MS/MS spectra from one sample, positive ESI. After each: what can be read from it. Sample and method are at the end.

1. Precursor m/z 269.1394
107.0884=3,153.0554=3,209.1168=100 (C12H17O3+ (C2H4O2 lost)),210.1201=28,251.1279=27 (C14H19O4+ (H2O lost)),252.1340=4,269.1410=3
Result: Tentatively CCCCCc1oc(CCC(=O)O)c(C(=O)O)c1C (C14H20O5, [M+H]+). RT 231 s.
Chance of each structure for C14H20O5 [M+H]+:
CCCCCc1oc(CCC(=O)O)c(C(=O)O)c1C, p=0.63
other, p=0.37

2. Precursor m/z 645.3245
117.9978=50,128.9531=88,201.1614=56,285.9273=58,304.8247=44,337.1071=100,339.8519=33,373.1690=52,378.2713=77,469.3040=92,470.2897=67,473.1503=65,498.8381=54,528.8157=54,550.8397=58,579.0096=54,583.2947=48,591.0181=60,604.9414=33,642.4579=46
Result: Ion formula probably C33H50NaO11+. A better scan would help confirm this. RT 237 s.

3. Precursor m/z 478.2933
152.9733=8,155.0074=19,174.8738=10,192.1379=8 (C12H18NO+),193.9579=7,198.0513=8 (C5H13NO5P+),228.9182=7,246.9190=7,261.1753=8,262.1390=8,267.0226=8,305.1756=8,331.1771=8,337.2673=100,338.2278=8,338.2751=38,339.2800=9,340.2498=7 (C19H34NO4+),346.0190=8,355.1967=10,397.0595=7,408.9397=8,413.0997=7,431.0938=7,437.4929=8,460.2879=27,461.2898=19,478.2940=66 (C23H45NO7P+ (precursor))
Result: C23H45NO7P+; most likely C23H44NO7P as [M+H]+. No structure assigned. Likely class: Glycerophospholipids. RT 253 s.

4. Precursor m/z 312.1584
80.9478=6,86.0951=7 (C5H12N+),112.0740=21 (C6H10NO+),115.0500=7,141.0705=4,142.0692=7,143.9858=5,152.1007=6,158.1589=7,161.0563=6,161.1356=5,163.1081=5,164.1083=10,165.1293=5,169.0636=59 (C12H9O+),171.1425=4,197.0593=9 (C13H9O2+),199.0743=7 (C13H11O2+),200.0803=4,227.0689=100 (C14H11O3+ (C5H11N lost)),228.0722=4,251.1433=6 (C18H19O+ (CH3NO2 lost)),265.1389=7,275.2023=8,280.0841=8,295.2234=9,310.1751=5,312.1587=73 (C19H22NO3+ (precursor))
Result: C19H22NO3+; most likely C19H21NO3 as [M+H]+. No structure assigned. A better scan would help confirm this. RT 253 s.
Chance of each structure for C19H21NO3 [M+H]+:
Piperettine, O=C(C=CC=CC=Cc1ccc2c(c1)OCO2)N1CCCCC1, p=0.40
other, p=0.60

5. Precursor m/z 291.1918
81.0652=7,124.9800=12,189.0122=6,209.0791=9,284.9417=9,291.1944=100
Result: Ion formula probably C18H27O3+. A better scan would help confirm this. RT 255 s.

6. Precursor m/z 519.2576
79.0530=8 (C6H7+),81.0699=23 (C6H9+),95.0812=8,109.1015=30 (C8H13+),121.1014=15 (C9H13+),135.1167=11 (C10H15+),149.1339=11,151.0361=25,157.0632=7 (C11H9O+),161.1285=8,163.0813=7,166.1230=8,173.0599=11 (C11H9O2+),175.1116=15 (C12H15O+),187.0750=10 (C12H11O2+),201.0931=14,203.0990=9,226.1294=11,287.1402=7,307.1978=13,325.2156=100 (C22H29O2+),326.2227=18,327.2232=9,343.2282=57 (C22H31O3+),407.7523=8,447.2167=7 (C28H31O5+ (H8O4 lost)),483.2412=7,484.2462=10
Result: Ion formula probably C28H39O9+. RT 258 s.

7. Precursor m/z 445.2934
107.0854=17 (C8H11+),173.1289=6,182.1153=10,183.1180=4,193.9894=10,205.1589=8 (C14H21O+),209.1271=6,239.1720=6,253.1915=20 (C19H25+),263.9278=9,271.2048=100 (C19H27O+),272.2068=32,292.1180=10,328.8433=6,366.1397=6,386.3711=12,388.2045=7,397.3074=7,399.2952=10,402.1605=5,409.2789=15,411.2888=6,427.2838=4 (C27H39O4+ (H2O lost)),428.2848=6,429.2280=6,445.2939=58 (C27H41O5+ (precursor))
Result: Ion formula probably C27H41O5+. RT 262 s.

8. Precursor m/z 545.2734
181.0135=5 (C8H5O5+),199.0207=6,210.8423=2,215.8875=2,227.0452=2,238.8910=2,262.1142=3,301.1506=2 (C11H25O9+),335.1282=2 (C12H24NaO9+),348.2580=2,352.0873=2,360.2315=2,361.9756=2,369.2376=26 (C22H34NaO3+),370.2489=8,371.8967=2,376.0073=1,460.1259=2,464.1849=5,485.1124=3,487.3399=2,489.3436=2,496.2517=2,505.0842=5,527.0511=2,531.3994=2,537.3602=2,545.2741=100 (C28H42NaO9+ (precursor))
Result: C28H42NaO9+; most likely C28H42O9 as [M+Na]+. No structure assigned. A better scan would help confirm this. RT 280 s.

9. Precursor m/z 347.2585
97.0967=10,125.1340=6,131.0877=11,133.0265=17 (C8H5O2+),133.0623=7,145.0615=8,147.0818=6,151.0368=100 (C8H7O3+),152.0460=9,159.0838=8,161.0616=8,169.1584=11 (C11H21O+),175.0750=29 (C11H11O2+),176.0779=6,177.0914=5 (C11H13O2+),187.0984=9,189.0890=20 (C12H13O2+),192.8698=6,193.0786=8,222.1163=9,261.0157=7,266.0849=6,269.2261=7 (C20H29+ (C2H6O3 lost)),329.2427=27 (C22H33O2+ (H2O lost)),330.2348=9,330.2653=10,345.2423=6,347.2579=52 (C22H35O3+ (precursor))
Result: [M+H]+ of C22H34O3; a weak lead is Ginkgolic acid, CCCCCCC=CCCCCCCCc1cccc(O)c1C(=O)O or something close to it. RT 281 s.
Chance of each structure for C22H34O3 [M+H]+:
Ginkgolic acid, CCCCCCC=CCCCCCCCc1cccc(O)c1C(=O)O, p=0.13
CCCCCCCC=CCCCCCCc1cccc(O)c1C(=O)O (in silico), p=0.04
other, p=0.83

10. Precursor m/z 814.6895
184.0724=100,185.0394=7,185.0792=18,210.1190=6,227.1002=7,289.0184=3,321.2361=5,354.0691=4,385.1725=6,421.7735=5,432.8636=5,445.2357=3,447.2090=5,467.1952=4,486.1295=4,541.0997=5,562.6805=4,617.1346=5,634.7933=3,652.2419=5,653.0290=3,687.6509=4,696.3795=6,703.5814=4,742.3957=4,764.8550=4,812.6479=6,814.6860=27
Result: Tentatively the lipid SM 42:2;O2 (C47H93N2O6P, [M+H]+). The selected precursor is its M+1 isotope peak. RT 294 s.

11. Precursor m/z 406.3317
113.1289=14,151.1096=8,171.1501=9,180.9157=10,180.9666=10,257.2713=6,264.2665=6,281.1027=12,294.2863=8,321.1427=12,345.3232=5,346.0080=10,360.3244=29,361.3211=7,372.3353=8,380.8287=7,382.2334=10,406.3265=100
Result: Ion formula probably C25H44NO3+. RT 329 s.

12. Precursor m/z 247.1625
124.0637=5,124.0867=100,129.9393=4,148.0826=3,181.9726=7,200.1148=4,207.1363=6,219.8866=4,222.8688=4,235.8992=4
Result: The ion at 124.0867 would be the monomer if this is a proton-bound dimer. Tentative formulas, best first: C11H23N2O4+, score 0.13. RT 414 s.

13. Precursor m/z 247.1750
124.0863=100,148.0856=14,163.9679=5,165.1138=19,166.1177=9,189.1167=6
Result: Tentative formulas, best first: C10H23N4O3+, score 0.23. RT 423 s.

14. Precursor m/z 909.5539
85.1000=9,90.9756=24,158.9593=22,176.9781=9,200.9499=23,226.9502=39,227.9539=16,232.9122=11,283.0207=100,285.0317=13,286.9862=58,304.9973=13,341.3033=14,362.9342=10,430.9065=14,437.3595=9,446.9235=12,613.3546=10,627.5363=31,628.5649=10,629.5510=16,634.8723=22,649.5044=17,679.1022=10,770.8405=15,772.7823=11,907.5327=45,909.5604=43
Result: Ion formula probably C47H83NaO13P+. A better scan would help confirm this. RT 449 s.

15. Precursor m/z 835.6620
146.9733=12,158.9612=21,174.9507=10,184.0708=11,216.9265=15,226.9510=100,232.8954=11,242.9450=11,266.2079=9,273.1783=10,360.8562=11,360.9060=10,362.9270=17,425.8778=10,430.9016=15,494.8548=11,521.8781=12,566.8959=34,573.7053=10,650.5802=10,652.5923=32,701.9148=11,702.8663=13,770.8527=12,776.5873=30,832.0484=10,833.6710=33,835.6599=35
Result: Ion formula probably C47H93N2NaO6P+. A better scan would help confirm this. RT 449 s.

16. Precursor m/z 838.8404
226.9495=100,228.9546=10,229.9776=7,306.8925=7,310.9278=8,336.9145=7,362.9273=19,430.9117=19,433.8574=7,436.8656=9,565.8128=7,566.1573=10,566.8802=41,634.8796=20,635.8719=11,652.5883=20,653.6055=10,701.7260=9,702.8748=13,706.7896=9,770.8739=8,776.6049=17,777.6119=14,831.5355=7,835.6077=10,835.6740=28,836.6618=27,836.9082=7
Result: Probably not a sample metabolite as such: salt cluster ion, C12H12O24Na13+. A better scan would help confirm this. RT 450 s.

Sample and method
Sample origin: Homo sapiens
Instrument: maXis
Study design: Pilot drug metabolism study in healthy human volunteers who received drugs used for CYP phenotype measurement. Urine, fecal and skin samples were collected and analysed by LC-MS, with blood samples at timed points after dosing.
Dataset: DrugMetabolism
